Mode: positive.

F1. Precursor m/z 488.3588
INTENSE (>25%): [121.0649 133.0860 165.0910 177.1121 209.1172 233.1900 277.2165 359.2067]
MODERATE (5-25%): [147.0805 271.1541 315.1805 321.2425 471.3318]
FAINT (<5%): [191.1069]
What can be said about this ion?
[M+NH4]+ of C26H46O7; a weak lead is CC(C)(C)CC(C)(C)c1ccc(OCCOCCOCCOCCOCCOCCO)cc1 or something close to it. Confidence 0.53. tR 14.1 min.
Structure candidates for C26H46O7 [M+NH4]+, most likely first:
  CC(C)(C)CC(C)(C)c1ccc(OCCOCCOCCOCCOCCOCCO)cc1 (0.42)
  something else (0.58)
Peak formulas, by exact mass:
  121.0649 C8H9O+
  147.0805 C10H11O+
  165.0910 C10H13O2+
  209.1172 C12H17O3+
  233.1900 C16H25O+
  271.1541 C14H23O5+
  315.1805 C16H27O6+
  359.2067 C18H31O7+
  471.3318 C26H47O7+ loss of NH3

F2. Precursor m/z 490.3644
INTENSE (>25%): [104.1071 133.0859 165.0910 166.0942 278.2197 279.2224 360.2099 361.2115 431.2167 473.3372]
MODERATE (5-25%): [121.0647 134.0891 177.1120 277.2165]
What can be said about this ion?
Ion formula probably C26H50NO7+. The selected precursor is its M+2 isotope peak. Confidence 0.67. tR 14.3 min.

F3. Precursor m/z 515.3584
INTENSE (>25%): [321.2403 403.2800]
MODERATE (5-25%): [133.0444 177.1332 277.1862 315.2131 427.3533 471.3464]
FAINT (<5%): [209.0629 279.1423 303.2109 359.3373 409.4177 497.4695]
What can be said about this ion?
Tentatively CC(C)(C)CC(C)(C)c1ccc(OCCOCCOCCOCCOCCOCCOCCO)cc1 (C28H50O8, [M+H]+). Likely class: Benzene and substituted derivatives. A better scan would help confirm this. Confidence 0.61. tR 14.1 min.
Structure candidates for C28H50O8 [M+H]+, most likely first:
  CC(C)(C)CC(C)(C)c1ccc(OCCOCCOCCOCCOCCOCCOCCO)cc1 (0.61)
  CCCCCCCCc1ccc(OCCOCCOCCOCCOCCOCCOCCO)cc1 (0.03)
  something else (0.36)
Peak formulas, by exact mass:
  315.2131 C17H31O5+
  321.2403 C20H33O3+
  403.2800 C25H39O4+

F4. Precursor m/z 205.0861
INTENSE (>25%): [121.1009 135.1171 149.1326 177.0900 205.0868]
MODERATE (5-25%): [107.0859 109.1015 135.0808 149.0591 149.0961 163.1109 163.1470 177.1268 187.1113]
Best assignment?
Composition C12H13O3+; not identified further. A better scan would help confirm this. tR 14.1 min.

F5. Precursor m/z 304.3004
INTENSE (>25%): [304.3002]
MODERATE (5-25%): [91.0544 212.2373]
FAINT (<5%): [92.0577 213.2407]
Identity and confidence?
[M]+ of C21H38N; a weak lead is Benzododecinium, CCCCCCCCCCCC[N+](C)(C)Cc1ccccc1 or something close to it. Confidence 0.62. tR 14.4 min.
Structure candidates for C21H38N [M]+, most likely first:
  Benzododecinium, CCCCCCCCCCCC[N+](C)(C)Cc1ccccc1 (0.62)
  something else (0.38)
Peak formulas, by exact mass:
  91.0544 C7H7+
  212.2373 C14H30N+ loss of C7H8
  304.3002 C21H38N+ precursor

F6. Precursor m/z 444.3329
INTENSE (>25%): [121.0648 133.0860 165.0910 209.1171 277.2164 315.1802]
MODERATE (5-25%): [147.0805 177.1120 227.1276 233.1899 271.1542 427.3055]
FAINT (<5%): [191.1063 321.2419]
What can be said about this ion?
Tentatively CC(C)(C)CC(C)(C)c1ccc(OCCOCCOCCOCCOCCO)cc1 (C24H42O6, [M+NH4]+). Likely class: Benzene and substituted derivatives. Confidence 0.58. tR 14.4 min.
Structure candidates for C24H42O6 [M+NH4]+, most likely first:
  CC(C)(C)CC(C)(C)c1ccc(OCCOCCOCCOCCOCCO)cc1 (0.58)
  CCCCCC(C)(C)c1ccc(OCCOCCOCCOCCOCCO)cc1 (0.04)
  something else (0.38)
Peak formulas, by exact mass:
  121.0648 C8H9O+
  147.0805 C10H11O+
  165.0910 C10H13O2+
  209.1171 C12H17O3+
  227.1276 C12H19O4+
  233.1899 C16H25O+
  271.1542 C14H23O5+
  315.1802 C16H27O6+
  427.3055 C24H43O6+ loss of NH3

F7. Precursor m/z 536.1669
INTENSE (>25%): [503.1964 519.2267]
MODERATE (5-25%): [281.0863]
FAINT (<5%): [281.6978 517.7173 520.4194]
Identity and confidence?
Reads as siloxane background ion. A better scan would help confirm this. Confidence 0.93. tR 14.5 min.

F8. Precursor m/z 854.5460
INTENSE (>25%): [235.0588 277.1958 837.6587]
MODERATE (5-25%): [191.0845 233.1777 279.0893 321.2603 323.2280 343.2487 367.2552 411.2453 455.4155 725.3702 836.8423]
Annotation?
Composition C42H80NO16+; not identified further. A better scan would help confirm this. Some main peaks are unassigned, so the spectrum may be mixed. tR 14.2 min.

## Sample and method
Source: Homo sapiens
Mass spectrometer: LTQ Orbitrap Velos
Preparation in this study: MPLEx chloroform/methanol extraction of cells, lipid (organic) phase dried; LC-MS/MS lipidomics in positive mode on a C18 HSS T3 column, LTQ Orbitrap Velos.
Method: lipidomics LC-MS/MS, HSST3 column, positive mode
Treatment: mock infection (control)
Time: 48 h
Material: primary lung fibroblasts
Data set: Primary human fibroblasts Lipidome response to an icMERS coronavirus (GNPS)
